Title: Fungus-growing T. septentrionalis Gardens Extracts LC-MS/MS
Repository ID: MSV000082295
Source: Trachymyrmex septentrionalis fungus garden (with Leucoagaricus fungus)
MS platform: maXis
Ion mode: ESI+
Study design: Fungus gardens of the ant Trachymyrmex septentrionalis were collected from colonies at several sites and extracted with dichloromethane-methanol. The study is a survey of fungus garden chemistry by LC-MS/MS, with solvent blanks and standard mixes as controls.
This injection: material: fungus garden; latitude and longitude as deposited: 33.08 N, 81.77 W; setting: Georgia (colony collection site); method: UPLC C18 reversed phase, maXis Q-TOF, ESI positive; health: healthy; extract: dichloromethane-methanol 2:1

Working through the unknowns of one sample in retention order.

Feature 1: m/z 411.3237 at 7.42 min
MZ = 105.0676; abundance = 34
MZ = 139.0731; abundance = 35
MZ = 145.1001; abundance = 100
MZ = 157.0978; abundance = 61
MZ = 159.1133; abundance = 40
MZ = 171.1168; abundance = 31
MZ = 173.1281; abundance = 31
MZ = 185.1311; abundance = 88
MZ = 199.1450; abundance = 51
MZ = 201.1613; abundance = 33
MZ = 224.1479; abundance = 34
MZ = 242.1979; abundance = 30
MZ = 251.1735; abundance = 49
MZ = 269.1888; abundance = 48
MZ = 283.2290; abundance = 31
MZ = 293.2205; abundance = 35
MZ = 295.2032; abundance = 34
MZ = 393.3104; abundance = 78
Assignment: Low-mass fragments fit 171.1168 C13H15+. Formula candidates: C26H44NaO2+ (score 0.26, explains 73%). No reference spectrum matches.

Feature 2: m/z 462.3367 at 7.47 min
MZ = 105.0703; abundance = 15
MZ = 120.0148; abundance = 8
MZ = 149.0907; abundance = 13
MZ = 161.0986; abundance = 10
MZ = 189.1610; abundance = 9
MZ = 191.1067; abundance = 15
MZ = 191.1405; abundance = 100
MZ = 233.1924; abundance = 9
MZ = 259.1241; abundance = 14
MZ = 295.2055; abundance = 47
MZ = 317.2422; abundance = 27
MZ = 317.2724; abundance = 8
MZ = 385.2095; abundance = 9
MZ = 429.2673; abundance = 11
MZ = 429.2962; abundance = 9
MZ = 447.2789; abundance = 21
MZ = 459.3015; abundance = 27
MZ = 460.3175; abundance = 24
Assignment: Ion formula probably C31H44NO2+. A better scan would help confirm this. Much of the strong signal is not assigned to this ion.

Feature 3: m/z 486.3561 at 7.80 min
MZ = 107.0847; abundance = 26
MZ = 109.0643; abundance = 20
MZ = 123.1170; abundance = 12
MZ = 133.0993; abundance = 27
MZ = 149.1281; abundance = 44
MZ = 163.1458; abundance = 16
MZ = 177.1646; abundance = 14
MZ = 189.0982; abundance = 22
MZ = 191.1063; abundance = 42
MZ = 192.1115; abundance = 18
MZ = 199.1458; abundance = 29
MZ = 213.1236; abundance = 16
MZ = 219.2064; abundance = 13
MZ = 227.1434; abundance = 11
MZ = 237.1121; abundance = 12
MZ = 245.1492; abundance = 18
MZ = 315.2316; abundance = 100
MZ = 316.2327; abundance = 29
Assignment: Low-mass fragments fit 149.1281 C6H17N2O2+, 123.1170 C9H15+. Formula: undetermined. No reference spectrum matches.
